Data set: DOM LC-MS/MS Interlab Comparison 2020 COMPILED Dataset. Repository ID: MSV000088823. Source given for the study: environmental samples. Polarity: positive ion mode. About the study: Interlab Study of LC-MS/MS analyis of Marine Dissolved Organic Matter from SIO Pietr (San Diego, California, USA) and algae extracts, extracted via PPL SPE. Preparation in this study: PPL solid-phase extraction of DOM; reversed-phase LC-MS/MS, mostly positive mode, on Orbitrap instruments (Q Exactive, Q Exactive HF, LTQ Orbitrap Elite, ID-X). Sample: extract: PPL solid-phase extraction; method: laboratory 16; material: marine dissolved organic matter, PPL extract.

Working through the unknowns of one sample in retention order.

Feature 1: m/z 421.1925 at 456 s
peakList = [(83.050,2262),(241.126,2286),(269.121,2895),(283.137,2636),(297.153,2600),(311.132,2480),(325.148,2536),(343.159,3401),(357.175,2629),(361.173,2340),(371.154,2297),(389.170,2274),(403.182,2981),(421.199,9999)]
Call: Likely metal adduct ion.

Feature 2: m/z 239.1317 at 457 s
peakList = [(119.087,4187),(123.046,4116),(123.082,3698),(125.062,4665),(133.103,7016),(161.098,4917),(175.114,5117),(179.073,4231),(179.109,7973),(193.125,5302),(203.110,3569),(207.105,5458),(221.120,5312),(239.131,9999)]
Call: Precursor loses H2O to 221.120, CH4O to 207.105, CH2O2 to 193.125, C2H4O2 to 179.109.

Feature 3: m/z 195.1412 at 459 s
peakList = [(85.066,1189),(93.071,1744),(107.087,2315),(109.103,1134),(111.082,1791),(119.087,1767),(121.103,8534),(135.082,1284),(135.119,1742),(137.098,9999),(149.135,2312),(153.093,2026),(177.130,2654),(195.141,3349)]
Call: Precursor loses H2O to 177.130, C3H6 to 153.093, CH2O2 to 149.135, C2H4O2 to 135.119.

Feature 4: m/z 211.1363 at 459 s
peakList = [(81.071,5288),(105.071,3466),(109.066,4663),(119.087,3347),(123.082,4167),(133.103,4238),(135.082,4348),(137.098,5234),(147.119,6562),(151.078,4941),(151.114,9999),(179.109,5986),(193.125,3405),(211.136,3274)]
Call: Precursor loses H2O to 193.125, CH4O to 179.109, C2H4O2 to 151.114.

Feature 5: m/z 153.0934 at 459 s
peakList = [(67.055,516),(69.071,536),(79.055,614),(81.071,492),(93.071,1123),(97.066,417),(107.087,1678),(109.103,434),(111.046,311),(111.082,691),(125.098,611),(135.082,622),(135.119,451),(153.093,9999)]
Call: Precursor loses H2O to 135.082, C2H2O to 111.082, CH2O2 to 107.087, C2H4O2 to 93.071.

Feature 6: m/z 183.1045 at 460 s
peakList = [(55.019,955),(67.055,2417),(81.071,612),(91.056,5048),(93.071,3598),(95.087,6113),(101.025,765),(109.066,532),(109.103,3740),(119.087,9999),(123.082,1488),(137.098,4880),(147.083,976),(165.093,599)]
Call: Precursor loses CH2O2 to 137.098, C2H4O2 to 123.082.

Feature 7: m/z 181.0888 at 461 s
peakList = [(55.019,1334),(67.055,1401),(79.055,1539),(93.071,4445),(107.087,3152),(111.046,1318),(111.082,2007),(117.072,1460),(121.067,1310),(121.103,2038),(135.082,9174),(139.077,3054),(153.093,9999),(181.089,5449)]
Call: Precursor loses CO to 153.093, C2H2O to 139.077, CH2O2 to 135.082, CH2O2 + H2O to 117.072.

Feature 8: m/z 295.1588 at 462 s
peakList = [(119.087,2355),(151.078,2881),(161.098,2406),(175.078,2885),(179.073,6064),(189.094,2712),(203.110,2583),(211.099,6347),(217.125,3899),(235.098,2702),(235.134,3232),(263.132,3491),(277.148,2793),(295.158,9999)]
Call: Precursor loses H2O to 277.148, CH4O to 263.132.

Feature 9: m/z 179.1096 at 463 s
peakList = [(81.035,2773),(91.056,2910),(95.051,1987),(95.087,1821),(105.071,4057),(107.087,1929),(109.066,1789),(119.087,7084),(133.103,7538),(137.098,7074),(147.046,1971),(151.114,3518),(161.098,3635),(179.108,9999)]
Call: Precursor loses H2O to 161.098, C2H2O to 137.098, CH2O2 to 133.103, C2H4O2 to 119.087.

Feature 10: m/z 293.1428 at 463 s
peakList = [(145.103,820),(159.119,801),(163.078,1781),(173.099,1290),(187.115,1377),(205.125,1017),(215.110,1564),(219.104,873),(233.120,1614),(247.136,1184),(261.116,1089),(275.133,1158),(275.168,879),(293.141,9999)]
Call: Precursor loses H2O to 275.133, CH4O to 261.116, CH2O2 to 247.136.

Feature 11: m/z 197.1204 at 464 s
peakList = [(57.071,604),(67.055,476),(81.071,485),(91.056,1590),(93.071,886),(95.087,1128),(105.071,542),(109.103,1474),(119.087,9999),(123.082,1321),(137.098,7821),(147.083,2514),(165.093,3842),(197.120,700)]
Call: Precursor loses CH4O to 165.093, C2H4O2 to 137.098.

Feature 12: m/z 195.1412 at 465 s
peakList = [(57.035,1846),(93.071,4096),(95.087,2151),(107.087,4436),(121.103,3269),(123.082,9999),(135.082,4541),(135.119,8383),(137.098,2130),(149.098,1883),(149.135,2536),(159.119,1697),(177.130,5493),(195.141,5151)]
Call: Precursor loses H2O to 177.130, 2 H2O to 159.119, CH2O2 to 149.135, C2H6O to 149.098.

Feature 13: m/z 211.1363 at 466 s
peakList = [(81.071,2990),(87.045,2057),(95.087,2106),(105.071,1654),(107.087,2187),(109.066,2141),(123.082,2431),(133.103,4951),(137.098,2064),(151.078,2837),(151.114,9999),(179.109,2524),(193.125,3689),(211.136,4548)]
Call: Precursor loses H2O to 193.125, CH4O to 179.109.

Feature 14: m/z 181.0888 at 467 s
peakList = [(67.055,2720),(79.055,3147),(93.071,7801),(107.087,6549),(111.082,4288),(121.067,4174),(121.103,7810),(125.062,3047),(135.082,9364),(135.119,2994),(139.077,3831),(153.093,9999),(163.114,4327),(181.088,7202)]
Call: Precursor loses CO to 153.093, C2H2O to 139.077, CH2O2 to 135.082, C2H4O2 to 121.067.

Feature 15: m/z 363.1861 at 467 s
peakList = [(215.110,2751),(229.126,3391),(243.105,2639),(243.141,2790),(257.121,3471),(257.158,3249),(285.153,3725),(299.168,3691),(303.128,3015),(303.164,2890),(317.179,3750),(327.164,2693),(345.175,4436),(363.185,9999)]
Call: Reads as calcium adduct ion (CaC16H34NO3Cl+).

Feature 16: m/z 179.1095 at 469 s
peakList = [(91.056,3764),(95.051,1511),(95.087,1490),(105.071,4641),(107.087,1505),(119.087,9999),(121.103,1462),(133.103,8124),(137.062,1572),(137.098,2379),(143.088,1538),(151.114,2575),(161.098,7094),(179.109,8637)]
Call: Precursor loses H2O to 161.098, CO to 151.114, CH2O2 to 133.103, C2H4O2 to 119.087.

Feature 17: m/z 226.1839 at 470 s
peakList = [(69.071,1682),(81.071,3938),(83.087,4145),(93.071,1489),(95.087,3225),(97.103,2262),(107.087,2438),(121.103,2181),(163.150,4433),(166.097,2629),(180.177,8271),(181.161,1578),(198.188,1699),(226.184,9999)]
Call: Precursor loses CO to 198.188, CH3NO to 181.161, CH2O2 to 180.177.

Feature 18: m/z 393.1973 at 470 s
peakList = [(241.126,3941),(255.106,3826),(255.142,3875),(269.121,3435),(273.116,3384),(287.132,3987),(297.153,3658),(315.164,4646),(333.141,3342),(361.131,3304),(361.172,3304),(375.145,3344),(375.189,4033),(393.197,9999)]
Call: Reads as calcium adduct ion (CaC15H35N3O4S+).

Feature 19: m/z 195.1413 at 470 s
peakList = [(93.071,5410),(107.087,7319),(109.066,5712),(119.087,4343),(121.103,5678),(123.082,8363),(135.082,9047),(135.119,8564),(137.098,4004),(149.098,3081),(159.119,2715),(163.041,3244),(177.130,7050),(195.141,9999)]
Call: Precursor loses H2O to 177.130, 2 H2O to 159.119, C2H6O to 149.098.

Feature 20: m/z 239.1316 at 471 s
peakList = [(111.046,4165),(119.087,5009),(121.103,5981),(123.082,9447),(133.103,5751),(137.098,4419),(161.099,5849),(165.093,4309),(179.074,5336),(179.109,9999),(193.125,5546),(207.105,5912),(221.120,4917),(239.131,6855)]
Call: Precursor loses H2O to 221.120, CH4O to 207.105, CH2O2 to 193.125, C2H4O2 to 179.109.

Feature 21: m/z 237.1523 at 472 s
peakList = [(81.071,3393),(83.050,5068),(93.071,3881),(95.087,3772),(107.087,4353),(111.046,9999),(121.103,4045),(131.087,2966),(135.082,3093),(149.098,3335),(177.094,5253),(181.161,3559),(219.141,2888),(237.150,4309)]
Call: Precursor loses H2O to 219.141.

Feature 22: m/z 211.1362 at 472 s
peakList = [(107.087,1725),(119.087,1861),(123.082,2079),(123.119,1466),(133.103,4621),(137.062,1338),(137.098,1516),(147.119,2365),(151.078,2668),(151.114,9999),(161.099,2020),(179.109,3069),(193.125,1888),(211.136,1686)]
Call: Precursor loses H2O to 193.125, CH4O to 179.109, C2H4O2 to 151.114, CH2O2 + H2O to 147.119.

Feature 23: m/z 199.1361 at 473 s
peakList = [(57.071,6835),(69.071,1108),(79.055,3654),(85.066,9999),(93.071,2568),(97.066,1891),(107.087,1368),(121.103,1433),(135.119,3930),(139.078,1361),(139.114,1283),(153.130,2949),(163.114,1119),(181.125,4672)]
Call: Precursor loses H2O to 181.125, 2 H2O to 163.114, CH2O2 to 153.130.

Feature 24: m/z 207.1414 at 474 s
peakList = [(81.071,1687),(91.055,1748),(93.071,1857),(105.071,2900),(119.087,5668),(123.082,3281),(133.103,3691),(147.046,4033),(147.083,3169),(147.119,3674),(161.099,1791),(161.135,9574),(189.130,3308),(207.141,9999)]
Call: Precursor loses H2O to 189.130, CH2O2 to 161.135, C2H6O to 161.099, C2H4O2 to 147.119.

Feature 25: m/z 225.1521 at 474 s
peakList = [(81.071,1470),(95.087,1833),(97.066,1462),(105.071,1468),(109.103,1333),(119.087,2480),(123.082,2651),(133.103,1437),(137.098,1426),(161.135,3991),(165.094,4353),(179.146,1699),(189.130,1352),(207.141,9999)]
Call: Precursor loses H2O to 207.141, 2 H2O to 189.130, CH2O2 to 179.146, CH2O2 + H2O to 161.135.

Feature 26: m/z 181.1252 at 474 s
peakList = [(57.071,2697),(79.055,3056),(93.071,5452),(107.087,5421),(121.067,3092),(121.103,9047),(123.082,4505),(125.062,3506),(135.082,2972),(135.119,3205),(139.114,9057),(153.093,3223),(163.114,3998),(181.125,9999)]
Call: Precursor loses H2O to 163.114, C2H2O to 139.114, C4H8 to 125.062, C2H4O2 to 121.103.

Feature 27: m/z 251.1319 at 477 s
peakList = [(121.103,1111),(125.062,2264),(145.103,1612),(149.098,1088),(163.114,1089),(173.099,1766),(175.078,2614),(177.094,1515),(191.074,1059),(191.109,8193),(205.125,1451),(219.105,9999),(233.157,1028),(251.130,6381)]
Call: Precursor loses CH4O to 219.105, CH2O2 to 205.125.

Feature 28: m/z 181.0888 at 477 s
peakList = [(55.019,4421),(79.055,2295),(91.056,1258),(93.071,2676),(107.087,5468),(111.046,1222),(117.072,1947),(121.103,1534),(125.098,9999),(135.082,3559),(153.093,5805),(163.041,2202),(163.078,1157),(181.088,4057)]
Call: Precursor loses H2O to 163.078, CO to 153.093, CH2O2 to 135.082, CH2O2 + H2O to 117.072.

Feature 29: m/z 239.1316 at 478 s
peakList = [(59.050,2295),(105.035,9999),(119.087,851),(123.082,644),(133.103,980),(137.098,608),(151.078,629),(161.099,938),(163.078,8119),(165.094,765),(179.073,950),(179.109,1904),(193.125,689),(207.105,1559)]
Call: Precursor loses CH4O to 207.105, C2H4O2 to 179.109.
